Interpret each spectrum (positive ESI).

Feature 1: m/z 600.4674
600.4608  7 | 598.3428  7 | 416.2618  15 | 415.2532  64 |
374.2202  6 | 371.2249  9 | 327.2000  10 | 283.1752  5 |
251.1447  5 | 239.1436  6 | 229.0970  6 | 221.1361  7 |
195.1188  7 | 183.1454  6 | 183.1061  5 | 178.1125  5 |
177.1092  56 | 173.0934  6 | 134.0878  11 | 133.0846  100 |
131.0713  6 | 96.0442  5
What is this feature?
Likely Polidocanol, CCCCCCCCCCCCOCCOCCOCCOCCOCCOCCOCCOCCOCCO or a close isomer (C30H62O10, [M+NH4]+). Likely class: Organooxygen compounds. Confidence 0.72. Observed at 546 s.
Ranked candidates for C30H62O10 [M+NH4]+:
  Polidocanol, CCCCCCCCCCCCOCCOCCOCCOCCOCCOCCOCCOCCOCCO: 72%
  not listed: 28%
Peak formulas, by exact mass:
  133.0846 = C6H13O3+
  173.0934 = C12H13O+
  177.1092 = C8H17O4+
  221.1361 = C10H21O5+
  251.1447 = C11H23O6+
  327.2000 = C14H31O8+
  371.2249 = C16H35O9+
  415.2532 = C18H39O10+ (C12H27N lost)
  600.4608 = C30H66NO10+ precursor

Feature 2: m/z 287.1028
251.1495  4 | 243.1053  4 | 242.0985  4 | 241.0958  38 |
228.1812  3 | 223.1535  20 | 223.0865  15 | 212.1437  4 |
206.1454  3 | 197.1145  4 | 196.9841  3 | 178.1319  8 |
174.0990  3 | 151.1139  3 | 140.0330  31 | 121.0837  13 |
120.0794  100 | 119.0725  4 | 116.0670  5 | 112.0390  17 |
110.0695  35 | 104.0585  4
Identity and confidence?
Tentatively O=C(NC(Cc1ccccc1)C(=O)O)c1ncccc1O (C15H14N2O4, [M+H]+). Likely class: Carboxylic acids and derivatives. Confidence 0.57. Observed at 508 s.
Ranked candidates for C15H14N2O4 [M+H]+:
  O=C(NC(Cc1ccccc1)C(=O)O)c1ncccc1O: 57%
  not listed: 43%
Peak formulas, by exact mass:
  112.0390 = C5H6NO2+ (C10H9NO2 lost)
  120.0794 = C8H10N+ (C7H5NO4 lost)
  140.0330 = C6H6NO3+ (C9H9NO lost)
  223.0865 = C14H11N2O+ (CH2O2 + H2O lost)
  241.0958 = C14H13N2O2+ (CH2O2 lost)

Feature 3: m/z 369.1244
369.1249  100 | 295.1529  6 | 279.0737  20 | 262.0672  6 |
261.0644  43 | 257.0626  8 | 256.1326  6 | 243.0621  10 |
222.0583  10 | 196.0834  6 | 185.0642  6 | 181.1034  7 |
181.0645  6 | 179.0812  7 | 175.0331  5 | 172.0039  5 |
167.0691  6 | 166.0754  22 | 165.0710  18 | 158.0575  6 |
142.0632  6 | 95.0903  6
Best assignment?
Likely formula C21H21O4P ([M+H]+, ion C21H22O4P+). Observed at 543 s.

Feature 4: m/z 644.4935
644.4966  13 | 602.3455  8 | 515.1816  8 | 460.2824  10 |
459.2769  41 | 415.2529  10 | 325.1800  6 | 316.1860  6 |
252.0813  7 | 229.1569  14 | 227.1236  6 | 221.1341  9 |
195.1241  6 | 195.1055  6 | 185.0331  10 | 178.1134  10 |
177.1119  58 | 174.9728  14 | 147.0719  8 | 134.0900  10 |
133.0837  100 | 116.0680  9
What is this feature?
Likely CCCCCCCCCCCCOCCOCCOCCOCCOCCOCCOCCOCCOCCOCCO or a close isomer (C32H66O11, [M+NH4]+). Confidence 0.70. Observed at 544 s.
Ranked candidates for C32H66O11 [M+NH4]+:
  CCCCCCCCCCCCOCCOCCOCCOCCOCCOCCOCCOCCOCCOCCO: 70%
  not listed: 30%
Peak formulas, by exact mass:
  133.0837 = C6H13O3+
  177.1119 = C8H17O4+
  229.1569 = C16H21O+
  415.2529 = C18H39O10+
  459.2769 = C20H43O11+ (C12H27N lost)
  644.4966 = C32H70NO11+ precursor

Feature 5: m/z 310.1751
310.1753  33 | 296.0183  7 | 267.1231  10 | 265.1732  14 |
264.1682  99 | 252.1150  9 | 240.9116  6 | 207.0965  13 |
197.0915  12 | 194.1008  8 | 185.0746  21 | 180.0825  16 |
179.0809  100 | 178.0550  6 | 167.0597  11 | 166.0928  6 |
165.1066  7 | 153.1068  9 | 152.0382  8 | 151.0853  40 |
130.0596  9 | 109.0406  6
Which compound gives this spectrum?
Likely formula C15H23N3O4 ([M+H]+, ion C15H24N3O4+). This scan alone may not settle the call. Confidence 0.77. Observed at 490 s.
Peak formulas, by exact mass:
  130.0596 = C4H8N3O2+ (C11H16O2 lost)
  151.0853 = C8H11N2O+ (C7H13NO3 lost)
  167.0597 = C11H7N2+ (C4H17NO4 lost)
  179.0809 = C9H11N2O2+ (C6H13NO2 lost)
  197.0915 = C9H13N2O3+ (C6H11NO lost)
  264.1682 = C14H22N3O2+ (CH2O2 lost)
  310.1753 = C15H24N3O4+ precursor

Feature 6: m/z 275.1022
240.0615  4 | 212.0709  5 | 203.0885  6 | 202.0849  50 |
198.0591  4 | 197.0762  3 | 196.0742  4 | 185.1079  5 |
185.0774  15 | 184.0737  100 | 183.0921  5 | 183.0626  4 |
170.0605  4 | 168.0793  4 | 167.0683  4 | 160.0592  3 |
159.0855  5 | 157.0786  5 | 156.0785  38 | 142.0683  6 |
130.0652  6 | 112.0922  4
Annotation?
Candidate ion formulas, none certain: C14H15N2O4+ (58% of fragment height). The first would be C14H14N2O4 as [M+H]+. Under C14H15N2O4+: main product ions: 240.0615 C14H10NO3+, 202.0849 C12H12NO2+, 184.0737 C12H10NO+, 168.0793 C12H10N+, 156.0785 C11H10N+, 130.0652 C9H8N+. Observed at 466 s.

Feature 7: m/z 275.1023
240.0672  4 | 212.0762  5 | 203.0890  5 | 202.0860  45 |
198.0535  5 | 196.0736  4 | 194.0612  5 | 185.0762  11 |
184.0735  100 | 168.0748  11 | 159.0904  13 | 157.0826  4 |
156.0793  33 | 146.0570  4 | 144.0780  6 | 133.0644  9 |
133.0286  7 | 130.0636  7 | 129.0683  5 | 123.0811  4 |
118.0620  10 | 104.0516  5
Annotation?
Candidate ion formulas, none certain: C14H15N2O4+ (77% of fragment height). The first would be C14H14N2O4 as [M+H]+. Under C14H15N2O4+: fragments: 202.0860 C12H12NO2+, 198.0535 C12H8NO2+, 196.0736 C13H10NO+, 184.0735 C12H10NO+, 159.0904 C10H11N2+, 156.0793 C11H10N+, 133.0644 C9H9O+, 133.0286 C8H5O2+, 130.0636 C9H8N+, 129.0683 C10H9+. Observed at 476 s.

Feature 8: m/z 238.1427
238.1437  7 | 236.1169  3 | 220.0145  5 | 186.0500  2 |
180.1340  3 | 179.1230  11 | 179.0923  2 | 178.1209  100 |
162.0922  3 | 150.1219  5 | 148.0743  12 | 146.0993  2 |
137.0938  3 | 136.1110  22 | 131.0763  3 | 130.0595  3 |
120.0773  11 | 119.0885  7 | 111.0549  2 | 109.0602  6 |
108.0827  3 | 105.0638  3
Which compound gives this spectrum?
Likely formula C13H19NO3 ([M+H]+, ion C13H20NO3+). This scan alone may not settle the call. Confidence 0.83. Observed at 436 s.
Peak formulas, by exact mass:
  136.1110 = C9H14N+ (C4H6O3 lost)
  148.0743 = C9H10NO+ (C4H10O2 lost)
  178.1209 = C11H16NO+ (C2H4O2 lost)
  238.1437 = C13H20NO3+ precursor

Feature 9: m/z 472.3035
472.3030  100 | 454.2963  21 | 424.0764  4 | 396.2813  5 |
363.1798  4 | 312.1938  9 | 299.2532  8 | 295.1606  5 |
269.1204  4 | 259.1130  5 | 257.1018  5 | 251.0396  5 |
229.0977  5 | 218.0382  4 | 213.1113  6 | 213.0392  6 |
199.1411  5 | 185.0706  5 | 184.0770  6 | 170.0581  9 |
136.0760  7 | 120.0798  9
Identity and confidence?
Ion formula C26H43NNaO5+; adduct and structure open. Another ion of the same compound would help confirm this. Observed at 513 s.

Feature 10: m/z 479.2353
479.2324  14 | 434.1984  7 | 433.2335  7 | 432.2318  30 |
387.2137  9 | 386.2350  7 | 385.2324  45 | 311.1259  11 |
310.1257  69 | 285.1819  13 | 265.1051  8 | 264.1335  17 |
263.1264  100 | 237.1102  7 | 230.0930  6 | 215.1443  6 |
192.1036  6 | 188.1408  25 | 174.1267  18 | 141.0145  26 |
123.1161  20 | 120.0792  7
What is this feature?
Tentative composition C22H36N2NaO8+. Confidence 0.77. Observed at 522 s.
Peak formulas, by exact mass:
  120.0792 = C8H10N+
  123.1161 = C9H15+
  141.0145 = C4H6NaO4+
  174.1267 = C12H16N+
  237.1102 = C13H17O4+
  263.1264 = C15H19O4+
  265.1051 = C14H17O5+
  311.1259 = C19H19O4+ (C3H17N2NaO4 lost)
  385.2324 = C19H33N2O6+ (C3H3NaO2 lost)
  387.2137 = C21H32NaO5+ (CH4N2O3 lost)
  479.2324 = C22H36N2NaO8+ precursor

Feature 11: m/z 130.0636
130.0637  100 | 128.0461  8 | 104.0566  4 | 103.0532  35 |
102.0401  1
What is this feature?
Ion formula C9H8N+; adduct and structure open. This scan alone may not settle the call. Confidence 0.92. Observed at 465 s.
Peak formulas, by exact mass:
  103.0532 = C8H7+ (HCN lost)
  130.0637 = C9H8N+ precursor

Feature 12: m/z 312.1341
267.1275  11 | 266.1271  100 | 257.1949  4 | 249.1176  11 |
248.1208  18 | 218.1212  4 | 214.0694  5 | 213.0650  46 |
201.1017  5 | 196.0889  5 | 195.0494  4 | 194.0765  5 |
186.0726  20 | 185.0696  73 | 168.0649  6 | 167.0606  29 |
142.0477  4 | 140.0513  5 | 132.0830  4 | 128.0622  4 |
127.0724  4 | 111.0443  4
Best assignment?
Tentatively CC(C)C(NC(=O)c1cc2c(cn1)[nH]c1ccccc12)C(=O)O (C17H17N3O3, [M+H]+). Confidence 0.56. Observed at 519 s.
Ranked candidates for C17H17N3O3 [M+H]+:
  CC(C)C(NC(=O)c1cc2c(cn1)[nH]c1ccccc12)C(=O)O: 56%
  CC(C)C(NC(=O)c1nccc2c1[nH]c1ccccc12)C(=O)O (in silico): 5%
  not listed: 39%
Peak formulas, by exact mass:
  111.0443 = C6H7O2+
  185.0696 = C11H9N2O+ (C6H9NO2 lost)
  201.1017 = C12H13N2O+ (C5H5NO2 lost)
  213.0650 = C12H9N2O2+ (C5H9NO lost)
  266.1271 = C16H16N3O+ (CH2O2 lost)

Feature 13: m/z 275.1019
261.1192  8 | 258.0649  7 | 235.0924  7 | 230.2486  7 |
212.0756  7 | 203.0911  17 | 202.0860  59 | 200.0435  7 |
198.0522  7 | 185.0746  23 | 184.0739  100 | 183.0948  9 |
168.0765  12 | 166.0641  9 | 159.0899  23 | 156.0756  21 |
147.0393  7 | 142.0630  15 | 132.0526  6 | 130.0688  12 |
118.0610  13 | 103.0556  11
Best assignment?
Candidate ion formulas, none certain: C14H15N2O4+ (67% of fragment height). The first would be C14H14N2O4 as [M+H]+. Under C14H15N2O4+: main product ions: 202.0860 C12H12NO2+, 198.0522 C12H8NO2+, 184.0739 C12H10NO+, 166.0641 C12H8N+, 159.0899 C10H11N2+, 147.0393 C4H7N2O4+, 142.0630 C10H8N+. Observed at 486 s.

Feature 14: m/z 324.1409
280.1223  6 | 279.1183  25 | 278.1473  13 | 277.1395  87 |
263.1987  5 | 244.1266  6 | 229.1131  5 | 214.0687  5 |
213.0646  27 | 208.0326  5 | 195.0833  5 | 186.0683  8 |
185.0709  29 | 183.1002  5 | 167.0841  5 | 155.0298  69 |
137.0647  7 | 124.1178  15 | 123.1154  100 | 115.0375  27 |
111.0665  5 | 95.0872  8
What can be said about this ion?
Likely formula C14H23NO6 ([M+Na]+, ion C14H23NNaO6+). Confidence 0.81. Observed at 458 s.
Peak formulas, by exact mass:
  115.0375 = C5H7O3+
  123.1154 = C9H15+
  155.0298 = C5H8NaO4+ (C9H15NO2 lost)
  167.0841 = C13H11+ (CH12NNaO6 lost)
  183.1002 = C10H15O3+ (C4H8NNaO3 lost)
  195.0833 = C7H15O6+ (C7H8NNa lost)
  279.1183 = C13H20NaO5+ (CH3NO lost)

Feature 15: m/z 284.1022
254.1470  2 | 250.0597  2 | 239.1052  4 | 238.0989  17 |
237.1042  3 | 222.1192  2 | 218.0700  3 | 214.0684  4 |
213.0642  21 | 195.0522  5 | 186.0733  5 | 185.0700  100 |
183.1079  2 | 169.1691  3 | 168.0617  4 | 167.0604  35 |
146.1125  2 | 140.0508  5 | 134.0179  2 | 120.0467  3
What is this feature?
Tentatively 2-(9H-pyrido[3,4-b]indole-3-carbonylamino)propanoic acid, CC(NC(=O)c1cc2c(cn1)[nH]c1ccccc12)C(=O)O (C15H13N3O3, [M+H]+). Likely class: Indoles and derivatives. Confidence 0.50. Observed at 489 s.
Ranked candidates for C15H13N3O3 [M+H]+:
  2-(9H-pyrido[3,4-b]indole-3-carbonylamino)propanoic acid, CC(NC(=O)c1cc2c(cn1)[nH]c1ccccc12)C(=O)O: 50%
  CC(NC(=O)c1nccc2c1[nH]c1ccccc12)C(=O)O (in silico): 8%
  not listed: 42%
Peak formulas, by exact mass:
  167.0604 = C11H7N2+ (C4H7NO3 lost)
  185.0700 = C11H9N2O+ (C4H5NO2 lost)
  195.0522 = C12H7N2O+ (C3H7NO2 lost)
  213.0642 = C12H9N2O2+ (C3H5NO lost)

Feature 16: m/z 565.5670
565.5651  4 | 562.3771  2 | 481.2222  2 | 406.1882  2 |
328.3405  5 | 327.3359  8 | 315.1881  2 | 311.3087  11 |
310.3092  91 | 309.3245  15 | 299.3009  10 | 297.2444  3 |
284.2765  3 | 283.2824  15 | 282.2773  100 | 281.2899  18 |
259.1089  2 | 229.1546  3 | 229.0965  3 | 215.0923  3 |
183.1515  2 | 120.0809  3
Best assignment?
Likely N-[2-(hexadecanoylamino)ethyl]octadecanamide, CCCCCCCCCCCCCCCCCC(=O)NCCNC(=O)CCCCCCCCCCCCCCC or a close isomer (C36H72N2O2, [M+H]+). Confidence 0.72. Observed at 559 s.
Ranked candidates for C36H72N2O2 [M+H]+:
  N-[2-(hexadecanoylamino)ethyl]octadecanamide, CCCCCCCCCCCCCCCCCC(=O)NCCNC(=O)CCCCCCCCCCCCCCC: 72%
  not listed: 28%
Peak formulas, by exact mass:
  282.2773 = C18H36NO+
  299.3009 = C18H39N2O+
  309.3245 = C20H41N2+
  310.3092 = C20H40NO+
  327.3359 = C20H43N2O+
  565.5651 = C36H73N2O2+ precursor

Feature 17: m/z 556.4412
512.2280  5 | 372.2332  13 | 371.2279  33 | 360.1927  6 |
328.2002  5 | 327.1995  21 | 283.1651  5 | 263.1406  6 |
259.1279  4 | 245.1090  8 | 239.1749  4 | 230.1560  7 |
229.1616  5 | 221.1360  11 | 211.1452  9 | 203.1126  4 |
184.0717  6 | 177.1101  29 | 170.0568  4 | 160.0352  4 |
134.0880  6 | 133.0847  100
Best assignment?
Likely formula C28H58O9 ([M+NH4]+, ion C28H62NO9+). Confidence 0.89. Observed at 546 s.
Ranked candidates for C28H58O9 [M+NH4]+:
  Octaethylene glycol monododecyl ether, CCCCCCCCCCCCOCCOCCOCCOCCOCCOCCOCCOCCO: 47%
  not listed: 53%
Peak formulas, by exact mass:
  133.0847 = C6H13O3+
  177.1101 = C8H17O4+
  211.1452 = C16H19+
  221.1360 = C10H21O5+
  327.1995 = C14H31O8+

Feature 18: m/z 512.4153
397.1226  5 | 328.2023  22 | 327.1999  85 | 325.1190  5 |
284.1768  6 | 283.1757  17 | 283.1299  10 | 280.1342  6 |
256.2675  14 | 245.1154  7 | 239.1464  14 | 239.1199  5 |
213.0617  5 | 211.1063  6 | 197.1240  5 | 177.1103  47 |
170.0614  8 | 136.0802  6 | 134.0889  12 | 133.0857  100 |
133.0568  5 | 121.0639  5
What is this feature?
Likely formula C26H54O8 ([M+NH4]+, ion C26H58NO8+). This scan alone may not settle the call. Confidence 0.70. Observed at 546 s.
Ranked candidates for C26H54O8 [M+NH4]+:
  Dodecylheptaglycol, CCCCCCCCCCCCOCCOCCOCCOCCOCCOCCOCCO: 27%
  not listed: 73%
Peak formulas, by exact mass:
  121.0639 = C8H9O+
  133.0857 = C6H13O3+
  177.1103 = C8H17O4+
  239.1464 = C10H23O6+
  327.1999 = C14H31O8+ (C12H27N lost)

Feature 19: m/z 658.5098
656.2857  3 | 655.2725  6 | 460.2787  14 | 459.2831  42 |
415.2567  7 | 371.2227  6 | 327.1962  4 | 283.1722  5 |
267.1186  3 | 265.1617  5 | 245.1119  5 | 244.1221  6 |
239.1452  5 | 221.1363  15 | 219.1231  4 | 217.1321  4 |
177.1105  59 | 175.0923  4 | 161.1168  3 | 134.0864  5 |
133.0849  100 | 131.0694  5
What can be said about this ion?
Likely formula C33H68O11 ([M+NH4]+, ion C33H72NO11+). Confidence 0.86. Observed at 566 s.
Ranked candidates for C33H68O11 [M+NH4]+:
  CCCCCCCCCCCC(C)OCCOCCOCCOCCOCCOCCOCCOCCOCCOCCO: 13%
  C13-Alcohol-10-ethoxylate, CCCCCCCCCCCCCOCCOCCOCCOCCOCCOCCOCCOCCOCCOCCO: 11%
  not listed: 76%
Peak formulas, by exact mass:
  131.0694 = C6H11O3+
  133.0849 = C6H13O3+
  177.1105 = C8H17O4+
  221.1363 = C10H21O5+
  239.1452 = C10H23O6+
  265.1617 = C12H25O6+
  283.1722 = C12H27O7+
  371.2227 = C16H35O9+

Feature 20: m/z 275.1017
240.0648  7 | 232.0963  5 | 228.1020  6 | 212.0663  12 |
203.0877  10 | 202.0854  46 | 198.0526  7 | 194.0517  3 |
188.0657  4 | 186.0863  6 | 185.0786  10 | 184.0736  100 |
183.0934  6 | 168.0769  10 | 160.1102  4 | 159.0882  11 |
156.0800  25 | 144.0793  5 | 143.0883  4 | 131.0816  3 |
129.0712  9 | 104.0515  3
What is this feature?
Candidate ion formulas, none certain: C14H15N2O4+ (73% of fragment height). The first would be C14H14N2O4 as [M+H]+. Under C14H15N2O4+: main product ions: 240.0648 C14H10NO3+, 232.0963 C13H14NO3+, 202.0854 C12H12NO2+, 198.0526 C12H8NO2+, 184.0736 C12H10NO+, 156.0800 C11H10N+, 144.0793 C10H10N+. Observed at 477 s.

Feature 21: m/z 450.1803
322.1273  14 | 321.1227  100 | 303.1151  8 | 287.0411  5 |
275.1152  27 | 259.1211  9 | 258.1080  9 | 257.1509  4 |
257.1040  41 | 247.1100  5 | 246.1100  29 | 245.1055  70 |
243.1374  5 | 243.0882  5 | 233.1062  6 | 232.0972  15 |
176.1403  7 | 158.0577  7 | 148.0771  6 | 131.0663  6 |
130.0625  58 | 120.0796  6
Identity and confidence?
Candidate ion formulas, none certain: C28H24N3O3+ (94% of fragment height). Low-mass fragments fit 120.0796 C8H10N+. Observed at 496 s.

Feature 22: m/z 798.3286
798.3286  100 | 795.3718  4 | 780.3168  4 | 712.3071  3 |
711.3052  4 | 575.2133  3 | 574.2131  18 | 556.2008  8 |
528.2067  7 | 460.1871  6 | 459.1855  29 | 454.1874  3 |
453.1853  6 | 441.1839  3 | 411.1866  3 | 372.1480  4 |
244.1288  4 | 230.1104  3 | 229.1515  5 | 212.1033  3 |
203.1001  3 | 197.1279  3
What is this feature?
Tentative composition C35H49N7NaO13+. Another ion of the same compound would help confirm this. Confidence 0.66. Observed at 450 s.
Peak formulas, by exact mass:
  780.3168 = C35H47N7NaO12+ (H2O lost)
  798.3286 = C35H49N7NaO13+ precursor

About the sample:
Source: Staphylococcus aureus
Mass spectrometer: maXis
Preparation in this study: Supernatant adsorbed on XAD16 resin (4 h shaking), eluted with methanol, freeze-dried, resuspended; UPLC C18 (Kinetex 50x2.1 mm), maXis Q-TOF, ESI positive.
Sample metadata: medium: BHI liquid medium; method: C18 reversed phase, ESI positive, maXis Q-TOF; strain: JE2; treatment: monoculture; material: culture supernatant XAD16 extract; setting: anaerobic culture
Project: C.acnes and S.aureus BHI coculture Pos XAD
